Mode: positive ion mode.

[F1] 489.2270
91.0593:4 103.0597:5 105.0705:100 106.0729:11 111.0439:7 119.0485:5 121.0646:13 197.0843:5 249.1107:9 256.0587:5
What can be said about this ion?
Best ion formula, uncertain: C30H33O6+. Another ion of the same compound would help confirm this. Retention time: 453 s.
Peak formulas, by exact mass: m/z 105.0705 C8H9+; m/z 111.0439 C6H7O2+; m/z 119.0485 C8H7O+; m/z 121.0646 C8H9O+

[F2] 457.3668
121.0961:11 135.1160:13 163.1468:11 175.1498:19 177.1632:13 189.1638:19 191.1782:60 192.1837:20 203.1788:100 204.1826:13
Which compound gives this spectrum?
Best ion formula, uncertain: C30H49O3+. Another ion of the same compound would help confirm this. Retention time: 458 s.
Peak formulas, by exact mass: m/z 135.1160 C10H15+; m/z 177.1632 C13H21+; m/z 189.1638 C14H21+; m/z 203.1788 C15H23+

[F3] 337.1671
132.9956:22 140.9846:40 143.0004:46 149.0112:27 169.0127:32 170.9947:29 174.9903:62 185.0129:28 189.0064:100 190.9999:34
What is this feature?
Reads as metal adduct ion. Retention time: 477 s.

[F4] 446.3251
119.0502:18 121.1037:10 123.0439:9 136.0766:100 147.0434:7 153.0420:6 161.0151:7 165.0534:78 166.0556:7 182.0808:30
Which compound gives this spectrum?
Ion formula C27H44NO4+; adduct and structure open. This scan alone may not settle the call. Retention time: 456 s.
Peak formulas, by exact mass: m/z 123.0439 C7H7O2+; m/z 136.0766 C8H10NO+; m/z 147.0434 C9H7O2+; m/z 182.0808 C9H12NO3+

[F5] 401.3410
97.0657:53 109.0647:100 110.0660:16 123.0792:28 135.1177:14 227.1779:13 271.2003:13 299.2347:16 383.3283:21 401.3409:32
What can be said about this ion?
Ion C27H45O2+, likely [M+H]+ of C27H44O2; structure open. Class: Steroids and steroid derivatives. Retention time: 482 s.
Chance of each structure for C27H44O2 [M+H]+: 0.06 CCC(CCC(C)(C)O)C1CCC2C3CCC4=CC(=O)CCC4(C)C3CCC12C; 0.06 alfacalcidol, C=C1C(=CC=C2CCCC3(C)C2CCC3C(C)CCCC(C)C)CC(O)CC1O; 0.04 cholesta-5,7-dien-3beta,25-diol, CC(CCCC(C)(C)O)C1CCC2C3=CC=C4CC(O)CCC4(C)C3CCC21C; 0.04 CC(C)CC(O)CC(C)C1CCC2C3CCC4=CC(=O)CCC4(C)C3CCC12C; 0.03 CC(C)CCCC(C)C1(O)CCC2C3CCC4=CC(=O)CCC4(C)C3CCC21C; 0.77 not listed
Peak formulas, by exact mass: m/z 97.0657 C6H9O+; m/z 109.0647 C7H9O+; m/z 135.1177 C10H15+; m/z 401.3409 precursor

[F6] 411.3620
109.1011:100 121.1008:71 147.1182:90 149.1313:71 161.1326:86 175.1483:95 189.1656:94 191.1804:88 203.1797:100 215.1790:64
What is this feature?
Ion C29H47O+, likely [M+H]+ of C29H46O; structure open. Class: Prenol lipids. Retention time: 485 s.
Chance of each structure for C29H46O [M+H]+: 0.29 CC1(C)CCC2CCC3(C)C(=CCC4C5(C)CCC(=O)C(C)(C)C5CCC43C)C2C1; 0.03 CC1CCC2(C)CCC3(C)C(=CCC4C5(C)CCC(=O)C(C)C5CCC43C)C2C1C; 0.68 not listed
Peak formulas, by exact mass: m/z 109.1011 C8H13+; m/z 121.1008 C9H13+; m/z 161.1326 C12H17+; m/z 175.1483 C13H19+; m/z 191.1804 C14H23+; m/z 203.1797 C15H23+; m/z 215.1790 C16H23+

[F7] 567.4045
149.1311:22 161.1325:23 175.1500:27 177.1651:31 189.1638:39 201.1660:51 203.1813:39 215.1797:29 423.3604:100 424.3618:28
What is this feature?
Best ion formula, uncertain: C36H55O5+. Retention time: 466 s.

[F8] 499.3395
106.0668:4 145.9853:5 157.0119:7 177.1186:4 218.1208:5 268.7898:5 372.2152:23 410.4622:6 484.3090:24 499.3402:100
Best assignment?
Best ion formula, uncertain: C24H52O8P+. This scan alone may not settle the call. Retention time: 477 s.

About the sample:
Organism: Mus musculus
Acquired on: impact
Method: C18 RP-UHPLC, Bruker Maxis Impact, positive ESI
Material: caecum tissue
Health: healthy
Extract: methanol-water (1:1)
Project: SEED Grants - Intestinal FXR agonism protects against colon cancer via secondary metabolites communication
Tags: SEED Grants, Mouse, GNPS, Metabolomics
